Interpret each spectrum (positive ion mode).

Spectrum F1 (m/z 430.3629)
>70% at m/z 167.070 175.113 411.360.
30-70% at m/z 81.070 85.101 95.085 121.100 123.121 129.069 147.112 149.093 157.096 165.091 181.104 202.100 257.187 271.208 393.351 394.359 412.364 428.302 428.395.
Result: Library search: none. No formula scored well. Small ions: 147.112 C6H15N2O2+, 95.085 C7H11+, 85.101 C6H13+, 81.070 C6H9+. Elutes at 513 s.

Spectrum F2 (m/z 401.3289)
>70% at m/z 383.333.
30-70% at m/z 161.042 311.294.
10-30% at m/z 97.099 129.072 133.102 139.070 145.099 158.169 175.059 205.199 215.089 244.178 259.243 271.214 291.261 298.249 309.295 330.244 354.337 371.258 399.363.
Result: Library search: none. No formula scored well. Small ions: 133.102 C10H13+. Elutes at 505 s.

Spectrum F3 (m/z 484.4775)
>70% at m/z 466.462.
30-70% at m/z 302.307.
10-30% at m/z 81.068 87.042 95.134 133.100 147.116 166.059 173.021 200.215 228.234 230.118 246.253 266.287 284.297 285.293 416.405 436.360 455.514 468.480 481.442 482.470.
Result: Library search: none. No formula scored well. Small ions: 147.116 C11H15+, 133.100 C10H13+. Elutes at 537 s.

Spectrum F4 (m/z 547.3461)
>70% at m/z 279.269 [C19H35O+] 371.315 [C22H43O4+].
30-70% at m/z 261.253 353.303 [C22H41O3+] 372.319.
10-30% at m/z 89.057 97.101 [C7H13+] 121.100 [C9H13+] 133.084 135.115 141.021 149.132 [C11H17+] 177.113 231.213 280.273 354.309 511.324 [C28H47O8+] 545.378.
<10% at m/z 155.104 262.262 281.283 [C19H37O+] 529.332.
Result: Ion formula probably C28H51O10+. Estimated probability 0.88. Elutes at 402 s.

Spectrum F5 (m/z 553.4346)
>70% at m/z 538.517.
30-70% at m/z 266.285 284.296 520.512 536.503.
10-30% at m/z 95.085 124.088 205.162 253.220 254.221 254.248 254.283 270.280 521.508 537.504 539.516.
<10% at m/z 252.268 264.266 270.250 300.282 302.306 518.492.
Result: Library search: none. No formula scored well. Small ions: 95.085 C7H11+. Elutes at 566 s.

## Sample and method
Organism or sample type: Homo sapiens
MS platform: maXis
Study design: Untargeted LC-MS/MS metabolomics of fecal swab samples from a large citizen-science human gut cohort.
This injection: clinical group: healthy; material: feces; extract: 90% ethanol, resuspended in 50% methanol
Dataset: AmericanGut3K dataset
Accession: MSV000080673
